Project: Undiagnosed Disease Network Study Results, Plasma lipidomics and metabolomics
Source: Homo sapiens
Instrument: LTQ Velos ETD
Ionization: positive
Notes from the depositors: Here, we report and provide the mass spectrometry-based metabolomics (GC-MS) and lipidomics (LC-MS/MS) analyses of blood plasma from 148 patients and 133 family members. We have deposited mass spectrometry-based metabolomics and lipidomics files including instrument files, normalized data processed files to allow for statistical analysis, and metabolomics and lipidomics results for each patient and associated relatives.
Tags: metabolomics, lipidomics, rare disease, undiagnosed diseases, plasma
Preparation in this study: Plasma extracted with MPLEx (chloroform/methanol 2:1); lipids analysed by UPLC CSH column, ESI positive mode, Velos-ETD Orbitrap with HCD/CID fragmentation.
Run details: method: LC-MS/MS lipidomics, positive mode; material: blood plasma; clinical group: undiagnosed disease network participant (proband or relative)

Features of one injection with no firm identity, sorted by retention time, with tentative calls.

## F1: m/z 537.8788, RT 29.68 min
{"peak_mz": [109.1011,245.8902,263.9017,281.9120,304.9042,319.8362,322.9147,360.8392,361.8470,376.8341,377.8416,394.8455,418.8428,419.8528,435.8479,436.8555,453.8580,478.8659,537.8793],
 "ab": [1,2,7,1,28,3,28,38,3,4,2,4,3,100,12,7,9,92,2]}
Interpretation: Reads as inorganic or metal-containing ion.

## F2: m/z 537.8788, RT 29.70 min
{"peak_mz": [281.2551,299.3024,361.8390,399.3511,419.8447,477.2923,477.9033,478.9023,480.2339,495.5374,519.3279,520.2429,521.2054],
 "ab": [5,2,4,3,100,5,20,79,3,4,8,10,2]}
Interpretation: Reads as inorganic or metal-containing ion.

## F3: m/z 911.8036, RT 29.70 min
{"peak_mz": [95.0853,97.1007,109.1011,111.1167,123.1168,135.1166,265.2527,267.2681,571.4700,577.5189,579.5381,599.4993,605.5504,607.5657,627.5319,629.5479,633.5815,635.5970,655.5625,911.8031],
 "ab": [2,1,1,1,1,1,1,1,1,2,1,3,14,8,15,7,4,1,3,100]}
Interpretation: C57H108NaO6+; most likely C57H108O6 as [M+Na]+. No structure assigned. Likely class: Glycerolipids.
Peak formulas, by exact mass: 95.0853 = C7H11+; 109.1011 = C8H13+; 123.1168 = C9H15+; 265.2527 = C18H33O+; 267.2681 = C18H35O+; 599.4993 = C37H68NaO4+; 627.5319 = C39H72NaO4+; 655.5625 = C41H76NaO4+; 911.8031 = C57H108NaO6+ (precursor)

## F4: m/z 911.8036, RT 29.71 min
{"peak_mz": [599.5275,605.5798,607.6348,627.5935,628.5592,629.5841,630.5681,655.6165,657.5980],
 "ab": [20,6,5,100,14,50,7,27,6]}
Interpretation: C57H108NaO6+; most likely C57H108O6 as [M+Na]+. No structure assigned. Likely class: Glycerolipids. A better scan would help confirm this.
Peak formulas, by exact mass: 627.5935 = C39H79O5+

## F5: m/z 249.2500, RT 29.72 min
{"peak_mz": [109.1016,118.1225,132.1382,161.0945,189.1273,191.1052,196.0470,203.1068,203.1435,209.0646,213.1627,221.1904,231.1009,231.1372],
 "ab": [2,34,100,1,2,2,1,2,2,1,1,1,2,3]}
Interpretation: Not annotated.

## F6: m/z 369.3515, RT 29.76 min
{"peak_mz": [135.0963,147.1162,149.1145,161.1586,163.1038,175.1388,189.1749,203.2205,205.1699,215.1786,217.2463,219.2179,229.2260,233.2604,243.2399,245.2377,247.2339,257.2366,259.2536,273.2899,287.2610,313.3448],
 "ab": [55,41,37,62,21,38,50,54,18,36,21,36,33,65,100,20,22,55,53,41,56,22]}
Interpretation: Ion formula probably C27H45+. A better scan would help confirm this. Some main peaks are unassigned, so the spectrum may be mixed.

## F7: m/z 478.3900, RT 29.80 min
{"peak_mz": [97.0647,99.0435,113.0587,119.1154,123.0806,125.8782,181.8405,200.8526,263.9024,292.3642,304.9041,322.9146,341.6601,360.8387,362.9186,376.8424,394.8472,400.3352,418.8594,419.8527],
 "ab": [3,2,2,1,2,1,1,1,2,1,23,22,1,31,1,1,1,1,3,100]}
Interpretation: Ion formula probably C29H52NO4+. A better scan would help confirm this. Some main peaks are unassigned, so the spectrum may be mixed.

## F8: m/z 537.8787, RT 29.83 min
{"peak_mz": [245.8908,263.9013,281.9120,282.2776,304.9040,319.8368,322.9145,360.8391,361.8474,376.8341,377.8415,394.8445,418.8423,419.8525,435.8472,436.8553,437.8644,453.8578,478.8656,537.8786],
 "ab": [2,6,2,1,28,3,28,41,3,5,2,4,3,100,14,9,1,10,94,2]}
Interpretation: Reads as inorganic or metal-containing ion.

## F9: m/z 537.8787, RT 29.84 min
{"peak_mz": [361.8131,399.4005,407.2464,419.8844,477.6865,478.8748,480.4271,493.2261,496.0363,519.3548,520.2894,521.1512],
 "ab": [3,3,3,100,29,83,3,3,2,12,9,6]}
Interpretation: Reads as inorganic or metal-containing ion. A better scan would help confirm this.

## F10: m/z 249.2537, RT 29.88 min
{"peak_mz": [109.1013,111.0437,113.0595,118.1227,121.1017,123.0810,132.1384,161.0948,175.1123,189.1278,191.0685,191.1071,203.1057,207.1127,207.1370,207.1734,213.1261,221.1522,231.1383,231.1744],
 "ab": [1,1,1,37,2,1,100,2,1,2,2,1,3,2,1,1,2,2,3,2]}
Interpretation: Small ions: 132.1384 C7H18NO+, 118.1227 C6H16NO+.

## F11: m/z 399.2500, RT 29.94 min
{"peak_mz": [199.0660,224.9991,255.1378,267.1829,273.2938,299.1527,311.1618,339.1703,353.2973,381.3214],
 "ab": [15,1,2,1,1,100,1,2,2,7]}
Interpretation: Ion formula C18H40O7P+; adduct and structure open. A better scan would help confirm this. Some main peaks are unassigned, so the spectrum may be mixed.

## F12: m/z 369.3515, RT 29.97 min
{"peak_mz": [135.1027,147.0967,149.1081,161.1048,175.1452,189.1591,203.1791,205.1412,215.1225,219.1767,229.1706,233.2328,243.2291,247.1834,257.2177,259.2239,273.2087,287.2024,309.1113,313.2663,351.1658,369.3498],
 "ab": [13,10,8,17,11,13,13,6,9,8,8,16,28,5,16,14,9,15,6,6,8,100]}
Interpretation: Ion formula probably C27H45+. A better scan would help confirm this. Some main peaks are unassigned, so the spectrum may be mixed.

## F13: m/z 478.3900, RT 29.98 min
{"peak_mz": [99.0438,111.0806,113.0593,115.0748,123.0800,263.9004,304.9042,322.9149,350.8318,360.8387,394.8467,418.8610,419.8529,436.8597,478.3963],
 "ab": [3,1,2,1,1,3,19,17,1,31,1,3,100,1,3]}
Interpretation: Ion formula probably C29H52NO4+. A better scan would help confirm this. Some main peaks are unassigned, so the spectrum may be mixed.

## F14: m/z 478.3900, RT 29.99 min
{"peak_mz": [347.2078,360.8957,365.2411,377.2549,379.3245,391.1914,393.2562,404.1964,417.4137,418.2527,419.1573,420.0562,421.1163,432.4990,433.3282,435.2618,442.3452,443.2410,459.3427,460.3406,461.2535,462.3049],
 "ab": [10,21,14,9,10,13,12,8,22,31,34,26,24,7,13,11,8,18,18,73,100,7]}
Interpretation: Ion formula probably C29H52NO4+. A better scan would help confirm this.

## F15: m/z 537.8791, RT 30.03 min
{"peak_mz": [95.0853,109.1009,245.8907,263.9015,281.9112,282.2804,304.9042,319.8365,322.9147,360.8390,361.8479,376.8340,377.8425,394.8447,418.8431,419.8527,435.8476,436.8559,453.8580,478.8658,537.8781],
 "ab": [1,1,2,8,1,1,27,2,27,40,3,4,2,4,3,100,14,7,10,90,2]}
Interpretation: Reads as inorganic or metal-containing ion.

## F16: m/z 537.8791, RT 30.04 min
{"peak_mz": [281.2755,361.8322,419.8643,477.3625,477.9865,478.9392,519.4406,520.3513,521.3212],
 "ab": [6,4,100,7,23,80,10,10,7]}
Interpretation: Reads as inorganic or metal-containing ion.

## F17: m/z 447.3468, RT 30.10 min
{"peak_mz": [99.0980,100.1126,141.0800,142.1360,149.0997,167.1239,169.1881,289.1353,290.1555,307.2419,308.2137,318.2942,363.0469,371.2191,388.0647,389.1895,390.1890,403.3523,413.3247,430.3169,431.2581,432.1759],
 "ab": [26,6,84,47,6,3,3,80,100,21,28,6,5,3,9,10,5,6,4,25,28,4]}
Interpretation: Ion formula probably C28H47O4+. A better scan would help confirm this. Some main peaks are unassigned, so the spectrum may be mixed.

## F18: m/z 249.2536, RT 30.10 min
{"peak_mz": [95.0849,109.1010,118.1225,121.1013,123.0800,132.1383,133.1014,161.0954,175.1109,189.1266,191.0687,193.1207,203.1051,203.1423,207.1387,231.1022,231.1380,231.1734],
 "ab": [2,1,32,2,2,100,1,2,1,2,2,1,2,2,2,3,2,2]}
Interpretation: Small ions: 132.1383 C7H18NO+, 118.1225 C6H16NO+.

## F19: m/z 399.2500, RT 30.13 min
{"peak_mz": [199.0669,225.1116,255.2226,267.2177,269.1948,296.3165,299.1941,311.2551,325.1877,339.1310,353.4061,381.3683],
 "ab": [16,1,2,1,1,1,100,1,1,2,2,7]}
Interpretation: Ion formula C18H40O7P+; adduct and structure open. A better scan would help confirm this. Some main peaks are unassigned, so the spectrum may be mixed.

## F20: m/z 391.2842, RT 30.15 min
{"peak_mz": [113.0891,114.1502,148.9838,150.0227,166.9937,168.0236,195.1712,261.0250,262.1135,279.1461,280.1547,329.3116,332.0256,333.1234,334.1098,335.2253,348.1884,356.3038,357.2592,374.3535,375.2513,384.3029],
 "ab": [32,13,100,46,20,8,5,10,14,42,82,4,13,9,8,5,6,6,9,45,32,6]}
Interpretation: Ion formula probably C24H39O4+. A better scan would help confirm this. Some main peaks are unassigned, so the spectrum may be mixed.

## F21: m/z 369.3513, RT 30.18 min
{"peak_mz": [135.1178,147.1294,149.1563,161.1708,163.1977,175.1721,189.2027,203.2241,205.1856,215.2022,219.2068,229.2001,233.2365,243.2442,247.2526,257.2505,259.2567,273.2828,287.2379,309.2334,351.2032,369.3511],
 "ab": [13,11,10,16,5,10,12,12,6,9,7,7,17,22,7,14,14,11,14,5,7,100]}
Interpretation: Ion formula C27H45+; adduct and structure open. A better scan would help confirm this. Some main peaks are unassigned, so the spectrum may be mixed.

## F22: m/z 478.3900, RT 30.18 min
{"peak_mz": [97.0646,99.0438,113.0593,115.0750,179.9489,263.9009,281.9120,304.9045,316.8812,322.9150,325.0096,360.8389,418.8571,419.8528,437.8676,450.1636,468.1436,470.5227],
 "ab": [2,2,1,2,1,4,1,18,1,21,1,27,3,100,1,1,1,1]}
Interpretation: Ion formula probably C29H52NO4+. A better scan would help confirm this. Some main peaks are unassigned, so the spectrum may be mixed.
